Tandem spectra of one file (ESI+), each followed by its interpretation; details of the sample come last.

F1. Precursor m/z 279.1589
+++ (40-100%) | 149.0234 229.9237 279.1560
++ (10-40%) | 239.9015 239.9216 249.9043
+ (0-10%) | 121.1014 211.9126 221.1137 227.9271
[M+H]+ of C16H22O4; a weak lead is Dibutyl phthalate, CCCCOC(=O)c1ccccc1C(=O)OCCCC or something close to it. RT = 172 s

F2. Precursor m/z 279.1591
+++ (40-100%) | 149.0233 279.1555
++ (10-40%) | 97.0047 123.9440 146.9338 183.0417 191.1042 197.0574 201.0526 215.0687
Tentative composition C16H23O4+. RT = 156 s

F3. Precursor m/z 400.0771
+++ (40-100%) | 152.0707 [C8H10NO2+] 336.1154 [C16H16F2N3O3+ loss of O2S] 400.0774 [C16H16F2N3O5S+ precursor]
++ (10-40%) | 122.0600 [C7H8NO+] 168.0657 170.0812 185.0524 [C8H7F2N2O+] 216.0325 [C8H10NO4S+ loss of C8H6F2N2O] 304.0893 [C15H12F2N3O2+ loss of CH4O3S]
+ (0-10%) | 138.0550 [C7H8NO2+]
[M+H]+ of C16H15F2N3O5S; a weak lead is COc1ccnc(CS(=O)(=O)c2nc3ccc(OC(F)F)cc3[nH]2)c1OC or something close to it. Estimated probability 0.53. RT = 175 s.
Ranked candidates for C16H15F2N3O5S [M+H]+: 47% COc1ccnc(CS(=O)(=O)c2nc3ccc(OC(F)F)cc3[nH]2)c1OC; 53% not listed

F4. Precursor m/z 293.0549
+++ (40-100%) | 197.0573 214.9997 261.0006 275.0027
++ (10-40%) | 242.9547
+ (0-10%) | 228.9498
Reads as inorganic or metal-containing ion. This scan alone may not settle the call. Estimated probability 0.78. RT = 150 s

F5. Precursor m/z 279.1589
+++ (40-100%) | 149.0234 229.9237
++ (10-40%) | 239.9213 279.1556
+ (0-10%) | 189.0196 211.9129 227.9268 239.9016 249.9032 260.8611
[M+H]+ of C16H22O4; a weak lead is Dibutyl phthalate, CCCCOC(=O)c1ccccc1C(=O)OCCCC or something close to it. RT = 182 s

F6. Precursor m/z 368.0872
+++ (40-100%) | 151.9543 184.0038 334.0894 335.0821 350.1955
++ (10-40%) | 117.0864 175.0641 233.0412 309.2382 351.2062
The ion is C16H16F2N3O3S+. This scan alone may not settle the call. Much of the strong signal is not assigned to this ion. RT = 186 s

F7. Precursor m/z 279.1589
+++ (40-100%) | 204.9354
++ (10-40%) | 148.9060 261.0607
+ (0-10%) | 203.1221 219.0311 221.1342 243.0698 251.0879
The ion is C16H23O4+. This scan alone may not settle the call. Much of the strong signal is not assigned to this ion. RT = 183 s

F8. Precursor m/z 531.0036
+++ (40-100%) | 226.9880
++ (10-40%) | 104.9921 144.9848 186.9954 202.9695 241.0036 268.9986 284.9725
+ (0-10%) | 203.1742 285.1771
Reads as inorganic or metal-containing ion. This scan alone may not settle the call. Estimated probability 0.56. RT = 162 s

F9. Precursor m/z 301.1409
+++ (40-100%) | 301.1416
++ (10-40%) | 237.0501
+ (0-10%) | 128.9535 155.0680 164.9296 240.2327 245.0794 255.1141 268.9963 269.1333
Tentative composition C16H22NaO4+. This scan alone may not settle the call. RT = 165 s

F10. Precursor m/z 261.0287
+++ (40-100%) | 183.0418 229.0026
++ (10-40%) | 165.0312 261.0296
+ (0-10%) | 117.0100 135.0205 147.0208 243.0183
Reads as metal adduct ion. Estimated probability 0.72. RT = 153 s

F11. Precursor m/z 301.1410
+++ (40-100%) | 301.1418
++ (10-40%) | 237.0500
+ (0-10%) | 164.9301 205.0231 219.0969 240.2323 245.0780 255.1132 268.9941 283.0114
The ion is C16H22NaO4+. This ion alone may not settle the call. RT = 154 s

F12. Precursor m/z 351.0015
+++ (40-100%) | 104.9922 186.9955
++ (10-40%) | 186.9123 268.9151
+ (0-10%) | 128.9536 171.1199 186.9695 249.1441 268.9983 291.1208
Likely salt cluster ion: C8H12O8Na5+. Estimated probability 0.97. RT = 159 s

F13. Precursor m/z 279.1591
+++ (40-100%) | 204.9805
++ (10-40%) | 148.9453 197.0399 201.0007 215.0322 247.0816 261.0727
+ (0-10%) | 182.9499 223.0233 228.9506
The ion is C16H23O4+. This scan alone may not settle the call. Much of the strong signal is not assigned to this ion. RT = 156 s

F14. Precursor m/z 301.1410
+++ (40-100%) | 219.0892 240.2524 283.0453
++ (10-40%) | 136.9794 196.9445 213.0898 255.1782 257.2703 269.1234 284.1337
Tentative composition C16H22NaO4+. This scan alone may not settle the call. Much of the strong signal is not assigned to this ion. RT = 155 s

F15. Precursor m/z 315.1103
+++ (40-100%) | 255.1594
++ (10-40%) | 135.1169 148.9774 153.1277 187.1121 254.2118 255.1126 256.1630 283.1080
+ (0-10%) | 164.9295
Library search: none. No formula scored well. Small ions: 153.1277 C10H17O+, 135.1169 C10H15+. RT = 179 s

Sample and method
Species: Homo sapiens
MS platform: LTQ Velos ETD
Sample: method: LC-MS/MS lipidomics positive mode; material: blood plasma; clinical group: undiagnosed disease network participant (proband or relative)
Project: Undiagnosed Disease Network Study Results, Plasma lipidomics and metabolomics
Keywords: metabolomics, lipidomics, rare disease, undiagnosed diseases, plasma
